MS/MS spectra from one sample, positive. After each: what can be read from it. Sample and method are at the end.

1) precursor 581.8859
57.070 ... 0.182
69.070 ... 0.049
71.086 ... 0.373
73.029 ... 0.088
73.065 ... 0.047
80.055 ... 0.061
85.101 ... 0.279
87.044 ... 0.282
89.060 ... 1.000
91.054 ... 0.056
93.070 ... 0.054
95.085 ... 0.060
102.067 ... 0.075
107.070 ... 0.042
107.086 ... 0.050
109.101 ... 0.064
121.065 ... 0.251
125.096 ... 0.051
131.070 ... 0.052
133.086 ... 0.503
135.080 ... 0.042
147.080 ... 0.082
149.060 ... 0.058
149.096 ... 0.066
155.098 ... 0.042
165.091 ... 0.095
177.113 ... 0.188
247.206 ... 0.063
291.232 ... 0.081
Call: Fragments with one fitting formula: 149.096 C10H13O+, 133.086 C6H13O3+, 131.070 C6H11O3+, 125.096 C8H13O+, 121.065 C8H9O+, 109.101 C8H13+, 95.085 C7H11+, 93.070 C7H9+, 91.054 C7H7+, 89.060 C4H9O2+, 87.044 C4H7O2+, 85.101 C6H13+, 73.029 C3H5O2+, 71.086 C5H11+. Eluted at 402 s.

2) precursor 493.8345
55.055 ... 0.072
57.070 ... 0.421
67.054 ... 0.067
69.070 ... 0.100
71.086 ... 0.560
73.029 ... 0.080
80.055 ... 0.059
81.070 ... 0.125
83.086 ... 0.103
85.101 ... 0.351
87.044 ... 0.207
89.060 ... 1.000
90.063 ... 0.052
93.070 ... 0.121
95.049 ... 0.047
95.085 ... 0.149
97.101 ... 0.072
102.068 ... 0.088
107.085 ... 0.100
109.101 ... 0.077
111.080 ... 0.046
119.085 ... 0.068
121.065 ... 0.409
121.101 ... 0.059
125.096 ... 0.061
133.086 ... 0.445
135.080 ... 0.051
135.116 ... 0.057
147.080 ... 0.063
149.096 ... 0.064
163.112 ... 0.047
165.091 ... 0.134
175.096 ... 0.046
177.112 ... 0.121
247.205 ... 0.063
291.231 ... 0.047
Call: Fragments with one fitting formula: 165.091 C10H13O2+, 149.096 C10H13O+, 135.116 C10H15+, 135.080 C9H11O+, 133.086 C6H13O3+, 125.096 C8H13O+, 121.101 C9H13+, 121.065 C8H9O+, 119.085 C9H11+, 109.101 C8H13+, 107.085 C8H11+, 97.101 C7H13+, 95.085 C7H11+, 93.070 C7H9+, 89.060 C4H9O2+, 87.044 C4H7O2+, 85.101 C6H13+, 83.086 C6H11+, 81.070 C6H9+, 73.029 C3H5O2+, 71.086 C5H11+, 69.070 C5H9+, 67.054 C5H7+, 57.070 C4H9+, 55.055 C4H7+. Eluted at 405 s.

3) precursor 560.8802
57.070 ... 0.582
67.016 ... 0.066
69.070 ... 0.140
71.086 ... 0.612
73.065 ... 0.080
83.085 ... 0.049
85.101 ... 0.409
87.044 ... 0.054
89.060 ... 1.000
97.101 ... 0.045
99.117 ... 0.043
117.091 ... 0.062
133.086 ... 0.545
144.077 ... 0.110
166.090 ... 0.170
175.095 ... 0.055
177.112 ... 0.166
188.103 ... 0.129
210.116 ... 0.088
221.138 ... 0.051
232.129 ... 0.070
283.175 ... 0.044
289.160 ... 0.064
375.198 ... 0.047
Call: Fragments with one fitting formula: 144.077 C5H10N3O2+, 133.086 C6H13O3+, 117.091 C6H13O2+, 89.060 C4H9O2+, 87.044 C4H7O2+, 85.101 C6H13+, 73.065 C4H9O+, 71.086 C5H11+, 69.070 C5H9+, 57.070 C4H9+. Eluted at 410 s.

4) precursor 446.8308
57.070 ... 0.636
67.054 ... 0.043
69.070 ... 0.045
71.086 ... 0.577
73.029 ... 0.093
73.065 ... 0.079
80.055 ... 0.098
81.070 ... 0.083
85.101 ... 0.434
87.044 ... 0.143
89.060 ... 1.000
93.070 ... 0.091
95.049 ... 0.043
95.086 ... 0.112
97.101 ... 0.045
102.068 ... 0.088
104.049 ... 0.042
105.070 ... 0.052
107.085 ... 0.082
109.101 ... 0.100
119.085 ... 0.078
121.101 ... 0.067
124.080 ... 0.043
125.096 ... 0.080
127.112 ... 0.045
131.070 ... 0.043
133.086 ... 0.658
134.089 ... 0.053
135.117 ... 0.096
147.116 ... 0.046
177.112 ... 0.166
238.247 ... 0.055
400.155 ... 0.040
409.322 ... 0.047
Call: Fragments with one fitting formula: 135.117 C10H15+, 133.086 C6H13O3+, 125.096 C8H13O+, 121.101 C9H13+, 119.085 C9H11+, 109.101 C8H13+, 107.085 C8H11+, 105.070 C8H9+, 95.086 C7H11+, 93.070 C7H9+, 89.060 C4H9O2+, 87.044 C4H7O2+, 85.101 C6H13+, 81.070 C6H9+, 73.065 C4H9O+, 73.029 C3H5O2+, 71.086 C5H11+, 57.070 C4H9+. Eluted at 429 s.

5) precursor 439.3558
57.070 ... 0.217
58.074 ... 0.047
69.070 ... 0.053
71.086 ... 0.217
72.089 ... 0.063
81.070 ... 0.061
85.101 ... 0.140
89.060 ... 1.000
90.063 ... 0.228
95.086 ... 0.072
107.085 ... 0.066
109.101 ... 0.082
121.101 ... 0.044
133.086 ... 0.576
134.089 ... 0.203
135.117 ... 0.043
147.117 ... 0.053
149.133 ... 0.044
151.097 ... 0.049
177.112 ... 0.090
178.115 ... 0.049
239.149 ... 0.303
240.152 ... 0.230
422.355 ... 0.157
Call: Fragments with one fitting formula: 147.117 C11H15+, 133.086 C6H13O3+, 109.101 C8H13+, 107.085 C8H11+, 95.086 C7H11+, 89.060 C4H9O2+, 85.101 C6H13+, 81.070 C6H9+, 71.086 C5H11+, 69.070 C5H9+, 57.070 C4H9+. Eluted at 448 s.

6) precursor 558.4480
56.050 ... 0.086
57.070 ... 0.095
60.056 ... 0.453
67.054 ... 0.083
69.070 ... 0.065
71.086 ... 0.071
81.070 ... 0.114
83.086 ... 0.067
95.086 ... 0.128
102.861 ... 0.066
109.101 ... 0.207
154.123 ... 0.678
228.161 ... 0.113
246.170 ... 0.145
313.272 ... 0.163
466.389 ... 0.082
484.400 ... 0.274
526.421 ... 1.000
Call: Precursor loses CH4O to 526.421. Fragments with one fitting formula: 154.123 C9H16NO+, 109.101 C8H13+, 95.086 C7H11+, 81.070 C6H9+, 71.086 C5H11+, 69.070 C5H9+, 67.054 C5H7+, 56.050 C3H6N+. Eluted at 463 s.

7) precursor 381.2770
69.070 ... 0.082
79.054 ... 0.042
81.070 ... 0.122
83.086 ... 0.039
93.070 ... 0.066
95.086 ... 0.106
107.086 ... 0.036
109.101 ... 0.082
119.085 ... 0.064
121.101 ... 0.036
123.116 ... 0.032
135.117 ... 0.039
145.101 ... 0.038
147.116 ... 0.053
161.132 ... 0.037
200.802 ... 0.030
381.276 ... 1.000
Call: Tentative composition C26H37O2+. May be an in-source fragment. Eluted at 480 s.
Peaks:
  69.070 C5H9+
  79.054 C6H7+
  81.070 C6H9+
  83.086 C6H11+
  93.070 C7H9+
  95.086 C7H11+
  107.086 C8H11+
  109.101 C8H13+
  119.085 C9H11+
  121.101 C9H13+
  123.116 C9H15+
  135.117 C10H15+
  145.101 C11H13+
  147.116 C11H15+
  161.132 C12H17+
  381.276 C26H37O2+ precursor

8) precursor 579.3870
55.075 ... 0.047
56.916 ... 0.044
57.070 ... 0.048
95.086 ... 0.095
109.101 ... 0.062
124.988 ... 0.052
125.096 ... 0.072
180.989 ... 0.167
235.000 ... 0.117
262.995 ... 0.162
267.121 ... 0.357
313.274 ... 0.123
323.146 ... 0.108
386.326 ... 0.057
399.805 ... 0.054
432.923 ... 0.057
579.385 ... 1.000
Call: Fragments with one fitting formula: 125.096 C8H13O+, 109.101 C8H13+, 95.086 C7H11+, 57.070 C4H9+. Eluted at 488 s.

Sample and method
Source given for the study: environmental samples
Acquired on: Q Exactive
Method: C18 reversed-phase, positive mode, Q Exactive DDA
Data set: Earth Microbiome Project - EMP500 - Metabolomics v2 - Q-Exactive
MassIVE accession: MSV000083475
